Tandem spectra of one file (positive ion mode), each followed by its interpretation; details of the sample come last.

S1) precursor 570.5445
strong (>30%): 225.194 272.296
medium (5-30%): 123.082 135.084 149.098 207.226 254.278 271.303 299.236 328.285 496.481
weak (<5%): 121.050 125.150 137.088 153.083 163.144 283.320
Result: Best ion formula, uncertain: C35H72NO4+. This scan alone may not settle the call. Observed at 1654 s.

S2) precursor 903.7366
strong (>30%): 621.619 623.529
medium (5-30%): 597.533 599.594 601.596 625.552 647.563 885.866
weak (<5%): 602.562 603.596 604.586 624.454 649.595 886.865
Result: The ion is C57H100NaO6+. This scan alone may not settle the call. Observed at 1636 s.

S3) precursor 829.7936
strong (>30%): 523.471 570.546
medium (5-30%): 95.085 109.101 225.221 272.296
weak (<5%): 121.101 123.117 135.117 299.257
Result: By mass alone: 109.101 C8H13+, 95.085 C7H11+. No confident formula. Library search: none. Observed at 1661 s.

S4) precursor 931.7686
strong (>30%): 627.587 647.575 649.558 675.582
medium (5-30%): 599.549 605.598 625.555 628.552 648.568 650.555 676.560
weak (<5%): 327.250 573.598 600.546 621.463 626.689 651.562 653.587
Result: The ion is C59H104NaO6+. This scan alone may not settle the call. Estimated probability 0.94. Observed at 1676 s.
Peak formulas, by exact mass: 648.568: C41H76O5+•; 647.575: C45H75O2+; 628.552: C43H73NaO+•; 627.587: C46H75+; 625.555: C42H73O3+

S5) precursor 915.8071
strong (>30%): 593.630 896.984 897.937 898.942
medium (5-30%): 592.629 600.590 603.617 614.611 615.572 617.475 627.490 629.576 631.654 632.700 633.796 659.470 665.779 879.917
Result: Best ion formula, uncertain: C57H107N2O6+. This ion alone may not settle the call. Observed at 1657 s.

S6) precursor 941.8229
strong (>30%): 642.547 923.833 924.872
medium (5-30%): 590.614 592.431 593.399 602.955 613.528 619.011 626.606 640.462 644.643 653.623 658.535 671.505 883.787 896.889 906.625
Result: The ion is C59H109N2O6+. This ion alone may not settle the call. Observed at 1660 s.

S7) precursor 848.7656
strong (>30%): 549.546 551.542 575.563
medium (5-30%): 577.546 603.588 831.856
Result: The ion is C53H102NO6+. Likely class: Glycerolipids. This scan alone may not settle the call. Estimated probability 0.96. Observed at 1661 s.

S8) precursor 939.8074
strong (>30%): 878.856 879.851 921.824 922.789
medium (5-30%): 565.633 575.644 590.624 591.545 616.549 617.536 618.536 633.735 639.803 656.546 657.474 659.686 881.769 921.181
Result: Best ion formula, uncertain: C59H107N2O6+. This ion alone may not settle the call. Observed at 1640 s.

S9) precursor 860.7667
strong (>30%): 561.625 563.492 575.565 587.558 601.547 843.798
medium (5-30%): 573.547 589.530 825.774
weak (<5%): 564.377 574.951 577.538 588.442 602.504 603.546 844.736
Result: Best ion formula, uncertain: C54H102NO6+. Observed at 1642 s.

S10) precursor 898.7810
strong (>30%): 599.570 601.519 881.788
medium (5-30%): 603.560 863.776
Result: Best ion formula, uncertain: C57H104NO6+. Observed at 1633 s.

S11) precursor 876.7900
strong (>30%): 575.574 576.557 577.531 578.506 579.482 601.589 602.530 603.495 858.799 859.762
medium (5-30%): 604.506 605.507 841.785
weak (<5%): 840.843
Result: Best ion formula, uncertain: C55H104NO6+. The selected precursor is its M+2 isotope peak. Observed at 1655 s.

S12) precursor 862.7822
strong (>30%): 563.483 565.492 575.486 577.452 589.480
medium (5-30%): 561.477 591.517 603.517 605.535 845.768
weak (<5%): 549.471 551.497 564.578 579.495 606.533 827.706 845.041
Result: The ion is C54H104NO6+. Some main peaks are unassigned, so the spectrum may be mixed. Observed at 1678 s.

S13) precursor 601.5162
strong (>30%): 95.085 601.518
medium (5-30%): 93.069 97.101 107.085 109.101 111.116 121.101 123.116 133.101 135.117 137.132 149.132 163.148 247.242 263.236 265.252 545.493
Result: Best ion formula, uncertain: C39H69O4+. Estimated probability 0.85. Observed at 1657 s.
Peak formulas, by exact mass: 601.518: C39H69O4+ (precursor); 545.493: C36H65O3+ (C3H4O lost); 265.252: C18H33O+; 263.236: C18H31O+; 247.242: C18H31+; 163.148: C12H19+; 149.132: C11H17+; 137.132: C10H17+; 135.117: C10H15+; 133.101: C10H13+; 123.116: C9H15+; 121.101: C9H13+; 111.116: C8H15+; 109.101: C8H13+; 107.085: C8H11+; 97.101: C7H13+; 95.085: C7H11+; 93.069: C7H9+

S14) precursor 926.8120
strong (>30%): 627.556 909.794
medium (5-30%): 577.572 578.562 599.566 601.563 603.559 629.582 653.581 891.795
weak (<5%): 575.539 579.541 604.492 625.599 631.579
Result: Best ion formula, uncertain: C59H108NO6+. This scan alone may not settle the call. Observed at 1664 s.

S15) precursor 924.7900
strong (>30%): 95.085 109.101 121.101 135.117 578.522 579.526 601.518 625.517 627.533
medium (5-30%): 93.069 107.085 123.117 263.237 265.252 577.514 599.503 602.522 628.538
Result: Best ion formula, uncertain: C59H104NO6+. Observed at 1637 s.

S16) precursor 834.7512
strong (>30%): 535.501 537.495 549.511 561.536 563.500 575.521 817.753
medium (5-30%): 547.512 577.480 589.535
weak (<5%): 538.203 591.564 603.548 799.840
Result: Best ion formula, uncertain: C52H100NO6+. Observed at 1642 s.

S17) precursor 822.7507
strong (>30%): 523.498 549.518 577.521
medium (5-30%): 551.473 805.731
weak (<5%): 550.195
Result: Best ion formula, uncertain: C51H100NO6+. This scan alone may not settle the call. Observed at 1654 s.

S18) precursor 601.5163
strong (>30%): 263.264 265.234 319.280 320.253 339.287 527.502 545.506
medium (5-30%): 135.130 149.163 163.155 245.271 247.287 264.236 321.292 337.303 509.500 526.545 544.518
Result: Best ion formula, uncertain: C39H69O4+. This scan alone may not settle the call. Observed at 1632 s.

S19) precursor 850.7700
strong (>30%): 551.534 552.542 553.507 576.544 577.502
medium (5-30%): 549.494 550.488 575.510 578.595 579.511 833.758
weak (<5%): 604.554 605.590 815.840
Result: Best ion formula, uncertain: C53H102NO6+. The selected precursor is its M+2 isotope peak. Observed at 1663 s.

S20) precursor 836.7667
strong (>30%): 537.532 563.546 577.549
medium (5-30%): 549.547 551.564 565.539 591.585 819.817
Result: Best ion formula, uncertain: C52H102NO6+. This scan alone may not settle the call. Observed at 1669 s.

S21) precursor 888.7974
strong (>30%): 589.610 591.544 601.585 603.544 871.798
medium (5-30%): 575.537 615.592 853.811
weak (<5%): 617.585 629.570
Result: Best ion formula, uncertain: C56H106NO6+. Observed at 1669 s.

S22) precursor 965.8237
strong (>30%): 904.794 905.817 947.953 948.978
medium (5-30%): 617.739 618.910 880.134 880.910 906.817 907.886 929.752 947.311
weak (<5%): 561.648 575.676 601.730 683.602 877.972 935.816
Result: Best ion formula, uncertain: C61H109N2O6+. This ion alone may not settle the call. Observed at 1650 s.

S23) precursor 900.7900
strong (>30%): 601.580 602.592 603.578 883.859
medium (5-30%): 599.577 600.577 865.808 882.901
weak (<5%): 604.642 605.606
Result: Best ion formula, uncertain: C57H104NO6+. The selected precursor is its M+2 isotope peak. Observed at 1633 s.

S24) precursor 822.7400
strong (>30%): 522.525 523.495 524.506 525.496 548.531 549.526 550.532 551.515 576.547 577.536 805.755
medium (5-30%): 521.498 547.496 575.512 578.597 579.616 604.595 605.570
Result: Best ion formula, uncertain: C51H98NO6+. The selected precursor is its M+2 isotope peak. Observed at 1627 s.

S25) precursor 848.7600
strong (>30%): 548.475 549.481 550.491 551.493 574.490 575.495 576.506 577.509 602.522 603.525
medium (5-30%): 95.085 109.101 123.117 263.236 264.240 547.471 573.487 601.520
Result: Best ion formula, uncertain: C53H100NO6+. The selected precursor is its M+2 isotope peak. Observed at 1626 s.

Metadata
Source: Homo sapiens
MS platform: LTQ Velos ETD
Method: LC-MS/MS lipidomics, positive mode
Material: blood plasma
Clinical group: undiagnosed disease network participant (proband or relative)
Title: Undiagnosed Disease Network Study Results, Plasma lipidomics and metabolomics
